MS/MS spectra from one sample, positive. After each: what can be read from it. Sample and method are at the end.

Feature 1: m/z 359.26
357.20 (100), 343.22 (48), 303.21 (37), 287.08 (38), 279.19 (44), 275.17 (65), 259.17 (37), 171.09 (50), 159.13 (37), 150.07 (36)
Tentative composition C23H35O3+. Retention time: 5.1 min.

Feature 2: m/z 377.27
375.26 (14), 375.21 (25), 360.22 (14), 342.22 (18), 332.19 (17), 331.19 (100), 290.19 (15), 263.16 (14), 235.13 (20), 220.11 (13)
Tentative composition C23H37O4+. This spectrum alone may not be enough to confirm it. Retention time: 5.0 min.

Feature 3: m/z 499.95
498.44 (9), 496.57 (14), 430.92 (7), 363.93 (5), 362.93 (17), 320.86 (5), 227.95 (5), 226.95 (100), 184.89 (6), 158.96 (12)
Reads as inorganic or metal-containing ion. A better scan would help confirm this. Confidence 0.71. Retention time: 12.2 min.

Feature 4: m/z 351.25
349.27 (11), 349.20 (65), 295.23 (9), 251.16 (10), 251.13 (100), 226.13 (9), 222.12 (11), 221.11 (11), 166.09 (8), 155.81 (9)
A weak lead: MG 16:1, C19H36O4, [M+Na]+. Another ion of the same compound would help confirm this. Confidence 0.68. Retention time: 5.6 min.

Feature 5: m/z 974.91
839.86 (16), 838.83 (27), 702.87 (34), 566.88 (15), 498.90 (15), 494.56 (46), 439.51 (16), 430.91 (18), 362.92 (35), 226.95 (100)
Tentative composition C62H120NO6+. Retention time: 10.9 min.

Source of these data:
Sample origin: Cyanobacteria
Mass spectrometer: maXis
Preparation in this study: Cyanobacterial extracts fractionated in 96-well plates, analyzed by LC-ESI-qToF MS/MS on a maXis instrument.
Method: LC-ESI-qToF MS/MS, maXis
Title: Cyanobacteria
